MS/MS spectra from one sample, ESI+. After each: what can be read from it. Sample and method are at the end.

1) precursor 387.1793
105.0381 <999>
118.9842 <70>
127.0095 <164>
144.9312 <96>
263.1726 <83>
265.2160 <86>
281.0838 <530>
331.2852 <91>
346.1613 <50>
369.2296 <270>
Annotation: Ion formula probably C22H27O6+. A better scan would help confirm this. Much of the strong signal is not assigned to this ion. Retention time: 8.1 min.

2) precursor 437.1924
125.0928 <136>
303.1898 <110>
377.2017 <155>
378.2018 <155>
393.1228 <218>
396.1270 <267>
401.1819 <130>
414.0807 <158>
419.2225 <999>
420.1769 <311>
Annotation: Ion formula probably C24H30NaO6+. Much of the strong signal is not assigned to this ion. Retention time: 8.1 min.

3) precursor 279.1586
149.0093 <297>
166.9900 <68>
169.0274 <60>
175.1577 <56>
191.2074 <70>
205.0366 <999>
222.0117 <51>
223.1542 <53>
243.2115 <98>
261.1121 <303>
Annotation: The ion is C16H23O4+. A better scan would help confirm this. Much of the strong signal is not assigned to this ion. Retention time: 8.4 min.

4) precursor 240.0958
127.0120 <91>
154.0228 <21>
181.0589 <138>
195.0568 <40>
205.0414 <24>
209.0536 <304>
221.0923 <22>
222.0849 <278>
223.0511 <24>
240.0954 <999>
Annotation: Ion formula probably C13H17ClNO+. What was isolated is the M+2 isotope of that ion. Retention time: 8.6 min.

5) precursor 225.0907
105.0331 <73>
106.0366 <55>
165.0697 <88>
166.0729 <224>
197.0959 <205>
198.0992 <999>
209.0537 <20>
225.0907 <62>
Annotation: Ion formula probably C15H13O2+. Much of the strong signal is not assigned to this ion. Retention time: 8.6 min.

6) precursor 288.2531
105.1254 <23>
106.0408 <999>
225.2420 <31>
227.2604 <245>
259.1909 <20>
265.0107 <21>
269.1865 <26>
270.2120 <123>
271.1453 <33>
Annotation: The ion is C16H34NO3+. A better scan would help confirm this. Retention time: 8.9 min.

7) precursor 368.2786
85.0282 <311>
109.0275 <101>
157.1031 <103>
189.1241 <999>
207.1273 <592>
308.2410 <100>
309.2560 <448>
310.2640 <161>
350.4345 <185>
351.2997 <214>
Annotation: Ion formula probably C21H38NO4+. Much of the strong signal is not assigned to this ion. Retention time: 9.0 min.

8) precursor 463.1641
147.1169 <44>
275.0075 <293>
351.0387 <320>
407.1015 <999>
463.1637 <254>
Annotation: Neutral losses: C4H8 to 407.1015. Tentative formulas, best first: C29H23N2O4+, score 0.54. If right, neutral C29H22N2O4, [M+H]+. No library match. Retention time: 9.0 min.

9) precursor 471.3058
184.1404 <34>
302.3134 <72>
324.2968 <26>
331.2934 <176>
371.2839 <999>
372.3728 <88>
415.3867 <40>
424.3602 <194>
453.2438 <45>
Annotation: Ion formula probably C24H43N2O7+. A better scan would help confirm this. Much of the strong signal is not assigned to this ion. Retention time: 9.0 min.

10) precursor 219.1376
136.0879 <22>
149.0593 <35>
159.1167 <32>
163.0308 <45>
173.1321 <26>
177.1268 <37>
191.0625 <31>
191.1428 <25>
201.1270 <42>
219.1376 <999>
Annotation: C14H19O2+; most likely C14H18O2 as [M+H]+. No structure assigned. (p = 0.82). Retention time: 9.4 min.
Peak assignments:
- 136.0879 C9H12O+•
- 149.0593 C9H9O2+ loss of C5H10
- 159.1167 C12H15+ loss of C2H4O2
- 173.1321 C13H17+ loss of CH2O2
- 177.1268 C12H17O+ loss of C2H2O
- 191.1428 C13H19O+ loss of CO
- 201.1270 C14H17O+ loss of H2O
- 219.1376 precursor
Candidates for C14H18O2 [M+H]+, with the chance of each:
- CC(=O)C1=CC2(C)C(=CC(=O)CC2C)CC1 (0.06)
- 3,3-dimethyl-2,4,6,7,8,9-hexahydrodibenzofuran-1-one, CC1(C)CC(=O)c2c(oc3c2CCCC3)C1 (0.05)
- 3-acetyl-6,10-dimethylspiro[4.5]deca-3,9-dien-8-one, CC(=O)C1=CC2(CC1)C(C)=CC(=O)CC2C (0.03)
- 9-acetyl-1,7,7-trimethylspiro[4.4]nona-1,8-dien-4-one, CC(=O)C1=CC(C)(C)CC12C(=O)CC=C2C (0.03)
- none of these (0.83)

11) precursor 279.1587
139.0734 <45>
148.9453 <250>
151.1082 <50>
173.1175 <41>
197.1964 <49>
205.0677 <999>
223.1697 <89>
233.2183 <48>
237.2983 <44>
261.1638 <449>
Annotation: The ion is C16H23O4+. A better scan would help confirm this. Much of the strong signal is not assigned to this ion. Retention time: 9.4 min.

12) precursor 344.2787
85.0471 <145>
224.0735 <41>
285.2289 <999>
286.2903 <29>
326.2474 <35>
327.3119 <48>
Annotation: Ion formula probably C19H38NO4+. (p = 0.74). Retention time: 9.5 min.

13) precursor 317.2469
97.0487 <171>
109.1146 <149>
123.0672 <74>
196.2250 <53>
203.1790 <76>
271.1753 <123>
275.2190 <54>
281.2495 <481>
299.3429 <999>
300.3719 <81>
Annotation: The ion is C21H33O2+. A better scan would help confirm this. Much of the strong signal is not assigned to this ion. Retention time: 9.5 min.

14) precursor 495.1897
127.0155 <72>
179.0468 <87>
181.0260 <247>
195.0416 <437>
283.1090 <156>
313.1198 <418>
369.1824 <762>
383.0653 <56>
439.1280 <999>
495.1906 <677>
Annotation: Neutral losses: C4H8 to 439.1280. Tentative formulas, best first: C21H37O9P2+, score 0.66. If right, neutral C21H36O9P2, [M+H]+. Under C21H37O9P2+: peaks explained: 439.1280 C17H29O9P2+, 383.0653 C13H21O9P2+, 369.1824 C19H30O5P+, 313.1198 C15H22O5P+, 283.1090 C14H20O4P+, 195.0416 C6H12O5P+, 181.0260 C5H10O5P+, 179.0468 C6H12O4P+, 127.0155 C2H8O4P+. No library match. Retention time: 9.7 min.

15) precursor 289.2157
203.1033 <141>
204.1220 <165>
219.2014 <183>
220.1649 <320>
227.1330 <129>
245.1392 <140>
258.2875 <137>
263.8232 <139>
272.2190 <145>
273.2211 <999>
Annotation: Ion formula probably C19H29O2+. Much of the strong signal is not assigned to this ion. Retention time: 9.8 min.

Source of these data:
Organism: Papio anubis
Acquired on: LTQ Orbitrap Velos (Thermo Scientific)
Preparation in this study: Lipid extraction from fetal left ventricle tissue; nanoACQUITY UPLC HSS T3 reverse-phase column, positive ESI, LTQ Orbitrap Velos, m/z 200-2000.
Material: fetal cardiac tissue
Data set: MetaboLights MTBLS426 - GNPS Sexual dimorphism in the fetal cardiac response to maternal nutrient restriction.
Keywords: Papio anubis
